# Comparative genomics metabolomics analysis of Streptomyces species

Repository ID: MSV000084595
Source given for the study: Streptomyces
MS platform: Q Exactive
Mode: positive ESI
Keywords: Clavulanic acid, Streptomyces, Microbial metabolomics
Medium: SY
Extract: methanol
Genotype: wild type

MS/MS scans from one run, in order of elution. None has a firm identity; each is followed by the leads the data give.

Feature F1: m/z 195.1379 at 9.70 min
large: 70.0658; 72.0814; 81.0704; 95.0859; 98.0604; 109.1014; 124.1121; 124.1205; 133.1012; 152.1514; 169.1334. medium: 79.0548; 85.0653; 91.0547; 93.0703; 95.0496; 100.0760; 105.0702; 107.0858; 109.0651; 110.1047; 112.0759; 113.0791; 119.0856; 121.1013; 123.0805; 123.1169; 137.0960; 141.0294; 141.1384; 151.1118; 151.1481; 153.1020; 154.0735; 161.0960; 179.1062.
Neutral losses: CO2 to 151.1481. By mass alone: 151.1481 C11H19+, 151.1118 C10H15O+, 141.1384 C8H17N2+, 137.0960 C9H13O+, 133.1012 C10H13+, 124.1121 C8H14N+, 123.1169 C9H15+, 123.0805 C8H11O+, 121.1013 C9H13+, 119.0856 C9H11+, 109.1014 C8H13+, 109.0651 C7H9O+, 107.0858 C8H11+, 105.0702 C8H9+, 95.0859 C7H11+, 95.0496 C6H7O+, 93.0703 C7H9+, 91.0547 C7H7+, 85.0653 C5H9O+, 81.0704 C6H9+, 79.0548 C6H7+. Commonly read as 91.0547 (benzyl or tropylium), though other structures fit. Formula: undetermined. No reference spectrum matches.

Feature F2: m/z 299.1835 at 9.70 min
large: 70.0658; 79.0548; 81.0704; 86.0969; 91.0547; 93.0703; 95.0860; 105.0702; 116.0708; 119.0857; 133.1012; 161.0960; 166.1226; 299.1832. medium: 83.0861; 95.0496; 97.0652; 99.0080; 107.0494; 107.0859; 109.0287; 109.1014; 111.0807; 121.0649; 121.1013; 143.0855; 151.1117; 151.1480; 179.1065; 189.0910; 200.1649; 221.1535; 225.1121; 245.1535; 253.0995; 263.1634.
Neutral losses: 2 H2O to 263.1634, 3 H2O to 245.1535. By mass alone: 166.1226 C10H16NO+, 151.1480 C11H19+, 151.1117 C10H15O+, 143.0855 C11H11+, 133.1012 C10H13+, 121.1013 C9H13+, 121.0649 C8H9O+, 119.0857 C9H11+, 109.1014 C8H13+, 107.0859 C8H11+, 105.0702 C8H9+, 99.0080 C4H3O3+, 97.0652 C6H9O+, 95.0860 C7H11+, 95.0496 C6H7O+, 93.0703 C7H9+, 91.0547 C7H7+, 86.0969 C5H12N+, 83.0861 C6H11+, 81.0704 C6H9+, 79.0548 C6H7+. Commonly read as 91.0547 (benzyl or tropylium), 86.0969 (leucine or isoleucine immonium), though other structures fit. Formula: undetermined. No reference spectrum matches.

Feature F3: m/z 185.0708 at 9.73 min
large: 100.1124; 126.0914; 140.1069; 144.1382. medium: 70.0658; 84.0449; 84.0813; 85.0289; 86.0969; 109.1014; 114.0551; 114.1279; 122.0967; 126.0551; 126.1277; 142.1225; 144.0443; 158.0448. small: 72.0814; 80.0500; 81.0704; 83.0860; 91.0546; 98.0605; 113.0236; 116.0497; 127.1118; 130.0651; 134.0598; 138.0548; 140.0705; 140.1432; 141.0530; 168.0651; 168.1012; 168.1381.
Ion formula probably C11H9N2O+. Some main peaks are unassigned, so the spectrum may be mixed.
